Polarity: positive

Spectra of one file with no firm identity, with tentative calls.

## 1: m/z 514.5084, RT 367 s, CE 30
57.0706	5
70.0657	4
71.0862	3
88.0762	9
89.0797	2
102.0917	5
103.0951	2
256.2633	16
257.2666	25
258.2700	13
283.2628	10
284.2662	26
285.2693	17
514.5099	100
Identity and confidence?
Fragments with one fitting formula: 102.0917 C5H12NO+, 88.0762 C4H10NO+, 71.0862 C5H11+, 70.0657 C4H8N+, 57.0706 C4H9+. Commonly read as 70.0657 (proline immonium), though other structures fit. Formula: undetermined. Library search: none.

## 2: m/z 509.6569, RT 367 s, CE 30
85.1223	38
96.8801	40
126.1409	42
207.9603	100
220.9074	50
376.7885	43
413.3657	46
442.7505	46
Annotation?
Likely inorganic or metal-containing ion.

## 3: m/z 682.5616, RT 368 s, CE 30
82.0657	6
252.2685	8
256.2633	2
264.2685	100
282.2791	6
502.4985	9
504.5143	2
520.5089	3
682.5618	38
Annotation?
Likely the lipid HexCer 34:1;O2 (C40H77NO8, [M+H-H2O]+).
Assigned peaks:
682.5618 C40H76NO7+ precursor
502.4985 C34H64NO+
264.2685 C18H34N+
252.2685 C17H34N+
82.0657 C5H8N+

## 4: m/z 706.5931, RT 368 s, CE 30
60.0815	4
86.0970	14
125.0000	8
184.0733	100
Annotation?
The ion is C39H82N2O6P+. The selected precursor is its M+1 isotope peak.

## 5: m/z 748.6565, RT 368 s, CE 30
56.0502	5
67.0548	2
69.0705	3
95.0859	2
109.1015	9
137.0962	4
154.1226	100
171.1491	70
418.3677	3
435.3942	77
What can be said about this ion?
Fragments with one fitting formula: 109.1015 C8H13+, 56.0502 C3H6N+. Formula: undetermined. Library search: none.

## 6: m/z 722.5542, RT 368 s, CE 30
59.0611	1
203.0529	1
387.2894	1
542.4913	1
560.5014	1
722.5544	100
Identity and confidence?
Ion formula probably C40H77NNaO8+.
Assigned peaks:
722.5544 C40H77NNaO8+ precursor
542.4913 C34H65NNaO2+
387.2894 C23H40NaO3+
203.0529 C6H12NaO6+

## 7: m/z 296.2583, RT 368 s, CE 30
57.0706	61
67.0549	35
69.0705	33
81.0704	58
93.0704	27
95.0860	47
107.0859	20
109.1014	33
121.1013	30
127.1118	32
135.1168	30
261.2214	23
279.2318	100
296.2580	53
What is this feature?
The ion is C18H34NO2+.
Assigned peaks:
296.2580 C18H34NO2+ precursor
261.2214 C18H29O+ (loss of H2O + NH3)
135.1168 C10H15+
127.1118 C8H15O+
121.1013 C9H13+
109.1014 C8H13+
107.0859 C8H11+
95.0860 C7H11+
93.0704 C7H9+
81.0704 C6H9+
69.0705 C5H9+
67.0549 C5H7+
57.0706 C4H9+

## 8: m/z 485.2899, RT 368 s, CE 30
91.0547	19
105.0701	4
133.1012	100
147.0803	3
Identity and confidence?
[M+H]+ of C29H40O6, probably CCCc1ccc(C2OC(C(O)CO)C3OC(c4ccc(CCC)cc4)OC(CCC)C3O2)cc1.
Assigned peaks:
133.1012 C10H13+
105.0701 C8H9+
91.0547 C7H7+ benzyl/tropylium
Chance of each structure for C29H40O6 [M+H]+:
CCCc1ccc(C2OC(C(O)CO)C3OC(c4ccc(CCC)cc4)OC(CCC)C3O2)cc1: 87%
none of these: 13%
